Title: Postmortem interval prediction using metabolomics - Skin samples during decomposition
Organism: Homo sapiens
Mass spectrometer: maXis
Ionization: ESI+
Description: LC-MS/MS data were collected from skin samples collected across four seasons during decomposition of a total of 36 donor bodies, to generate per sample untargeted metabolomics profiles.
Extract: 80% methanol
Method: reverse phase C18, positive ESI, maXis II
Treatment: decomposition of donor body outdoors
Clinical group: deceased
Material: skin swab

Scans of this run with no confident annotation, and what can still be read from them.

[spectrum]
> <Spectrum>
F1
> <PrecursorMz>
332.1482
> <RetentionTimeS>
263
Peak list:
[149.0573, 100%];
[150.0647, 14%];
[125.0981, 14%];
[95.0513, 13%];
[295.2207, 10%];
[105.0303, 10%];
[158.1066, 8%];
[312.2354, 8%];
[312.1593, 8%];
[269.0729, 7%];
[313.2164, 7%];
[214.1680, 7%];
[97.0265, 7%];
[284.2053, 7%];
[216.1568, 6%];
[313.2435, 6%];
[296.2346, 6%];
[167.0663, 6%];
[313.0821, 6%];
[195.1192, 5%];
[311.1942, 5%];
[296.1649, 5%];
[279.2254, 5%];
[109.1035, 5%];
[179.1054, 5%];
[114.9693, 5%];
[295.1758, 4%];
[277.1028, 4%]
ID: Ion formula C18H22NO5+; adduct and structure open. This scan alone may not settle the call. Much of the strong signal is not assigned to this ion.

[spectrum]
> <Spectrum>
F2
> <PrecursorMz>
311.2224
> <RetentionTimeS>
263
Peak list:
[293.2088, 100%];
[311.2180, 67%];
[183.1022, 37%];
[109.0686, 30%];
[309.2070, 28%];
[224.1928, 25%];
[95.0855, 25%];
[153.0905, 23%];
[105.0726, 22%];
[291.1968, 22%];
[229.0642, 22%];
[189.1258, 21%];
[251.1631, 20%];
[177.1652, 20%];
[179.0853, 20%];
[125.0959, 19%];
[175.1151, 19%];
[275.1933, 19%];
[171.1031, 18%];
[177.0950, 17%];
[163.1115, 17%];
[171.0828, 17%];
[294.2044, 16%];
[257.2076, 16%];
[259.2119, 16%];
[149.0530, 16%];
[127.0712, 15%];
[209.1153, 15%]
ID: Ranked ion formulas (unconfirmed): C18H31O4+ (score 0.86, explains 58%). If C18H31O4+: assigned ions: 293.2088 C18H29O3+, 251.1631 C15H23O3+, 209.1153 C12H17O3+, 183.1022 C10H15O3+, 177.1652 C13H21+, 171.1031 C9H15O3+, 163.1115 C11H15O+, 153.0905 C9H13O2+, 125.0959 C8H13O+, 95.0855 C7H11+. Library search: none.

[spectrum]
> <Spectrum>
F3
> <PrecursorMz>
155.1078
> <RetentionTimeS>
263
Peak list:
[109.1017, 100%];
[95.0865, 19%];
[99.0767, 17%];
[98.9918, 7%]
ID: C9H15O2+; most likely C9H14O2 as [M+H]+. No structure assigned. (p = 0.83).
Peak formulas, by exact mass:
  95.0865 = C7H11+ loss of C2H4O2
  109.1017 = C8H13+ loss of CH2O2

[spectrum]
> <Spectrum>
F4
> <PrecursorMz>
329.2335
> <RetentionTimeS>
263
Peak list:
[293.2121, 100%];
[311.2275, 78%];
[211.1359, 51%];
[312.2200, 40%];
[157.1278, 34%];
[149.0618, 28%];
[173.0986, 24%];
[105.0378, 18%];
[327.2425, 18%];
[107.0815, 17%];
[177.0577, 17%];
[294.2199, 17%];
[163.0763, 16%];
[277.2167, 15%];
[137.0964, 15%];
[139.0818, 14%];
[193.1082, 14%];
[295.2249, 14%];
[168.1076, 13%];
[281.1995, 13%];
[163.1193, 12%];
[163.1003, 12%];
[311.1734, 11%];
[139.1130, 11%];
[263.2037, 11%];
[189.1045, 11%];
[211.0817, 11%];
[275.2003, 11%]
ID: Ion formula C18H33O5+; adduct and structure open. This scan alone may not settle the call. Much of the strong signal is not assigned to this ion.

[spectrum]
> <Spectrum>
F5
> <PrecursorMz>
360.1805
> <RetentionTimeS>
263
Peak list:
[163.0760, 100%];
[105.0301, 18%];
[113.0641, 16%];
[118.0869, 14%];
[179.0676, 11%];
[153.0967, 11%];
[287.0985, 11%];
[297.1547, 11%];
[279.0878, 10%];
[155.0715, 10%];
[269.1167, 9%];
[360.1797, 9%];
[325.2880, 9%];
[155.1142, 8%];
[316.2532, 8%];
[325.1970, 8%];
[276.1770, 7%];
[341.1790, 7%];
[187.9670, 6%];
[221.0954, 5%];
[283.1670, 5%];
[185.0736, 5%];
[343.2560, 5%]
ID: [M+NH4]+ of C20H22O5; a weak lead is Di(propylene glycol) dibenzoate, CC(COCC(C)OC(=O)c1ccccc1)OC(=O)c1ccccc1 or something close to it. This scan alone may not settle the call. (p = 0.60).
Ranked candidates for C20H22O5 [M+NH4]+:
  Di(propylene glycol) dibenzoate, CC(COCC(C)OC(=O)c1ccccc1)OC(=O)c1ccccc1 (0.26)
  2-(2-benzoyloxypropoxy)propyl benzoate, CC(COC(=O)c1ccccc1)OCC(C)OC(=O)c1ccccc1 (0.09)
  2-(1-benzoyloxypropan-2-yloxy)propyl benzoate, CC(COC(=O)c1ccccc1)OC(C)COC(=O)c1ccccc1 (0.08)
  3-(3-benzoyloxypropoxy)propyl benzoate, O=C(OCCCOCCCOC(=O)c1ccccc1)c1ccccc1 (0.06)
  something else (0.51)
Peak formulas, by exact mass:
  155.0715 = C8H11O3+
  163.0760 = C10H11O2+
  269.1167 = C17H17O3+ loss of C3H9NO2
  283.1670 = C19H23O2+ loss of CH3NO3
  360.1797 = C20H26NO5+ (precursor)

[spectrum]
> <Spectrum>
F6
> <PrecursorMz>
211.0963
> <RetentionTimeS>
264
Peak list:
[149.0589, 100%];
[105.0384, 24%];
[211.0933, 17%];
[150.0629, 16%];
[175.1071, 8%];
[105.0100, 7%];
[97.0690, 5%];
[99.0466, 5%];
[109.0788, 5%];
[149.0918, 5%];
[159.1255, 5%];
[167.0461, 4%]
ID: Likely 2-(2-Hydroxyethoxy)ethyl benzoate, O=C(OCCOCCO)c1ccccc1 (C11H14O4, [M+H]+). Class: Benzene and substituted derivatives. This scan alone may not settle the call. (p = 0.77).
Ranked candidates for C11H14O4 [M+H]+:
  2-(2-Hydroxyethoxy)ethyl benzoate, O=C(OCCOCCO)c1ccccc1 (0.77)
  something else (0.23)
Peak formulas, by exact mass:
  149.0589 = C9H9O2+ (*CCOC(=O)c1ccccc1)

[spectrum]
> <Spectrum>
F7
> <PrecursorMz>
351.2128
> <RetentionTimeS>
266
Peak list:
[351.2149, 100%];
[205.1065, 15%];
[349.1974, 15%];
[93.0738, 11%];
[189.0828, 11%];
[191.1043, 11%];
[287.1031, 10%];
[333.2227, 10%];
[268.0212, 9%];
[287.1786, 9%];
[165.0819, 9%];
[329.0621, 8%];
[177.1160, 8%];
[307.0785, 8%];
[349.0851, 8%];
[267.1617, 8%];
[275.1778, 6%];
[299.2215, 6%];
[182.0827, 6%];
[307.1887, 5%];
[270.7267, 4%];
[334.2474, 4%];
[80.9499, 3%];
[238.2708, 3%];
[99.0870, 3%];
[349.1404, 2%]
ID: Ion formula probably C20H31O5+. This scan alone may not settle the call.

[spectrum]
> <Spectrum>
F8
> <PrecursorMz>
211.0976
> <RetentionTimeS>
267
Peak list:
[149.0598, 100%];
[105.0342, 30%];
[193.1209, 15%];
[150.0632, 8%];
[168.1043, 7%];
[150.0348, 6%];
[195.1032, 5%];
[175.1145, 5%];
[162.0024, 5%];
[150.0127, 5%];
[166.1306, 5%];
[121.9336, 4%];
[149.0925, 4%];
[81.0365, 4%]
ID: Likely 2-(2-Hydroxyethoxy)ethyl benzoate, O=C(OCCOCCO)c1ccccc1 (C11H14O4, [M+H]+). Class: Benzene and substituted derivatives. This scan alone may not settle the call. (p = 0.76).
Ranked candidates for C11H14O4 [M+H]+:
  2-(2-Hydroxyethoxy)ethyl benzoate, O=C(OCCOCCO)c1ccccc1 (0.76)
  something else (0.24)
Peak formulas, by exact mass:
  105.0342 = C7H5O+ benzoyl
  149.0598 = C9H9O2+ (*CCOC(=O)c1ccccc1)
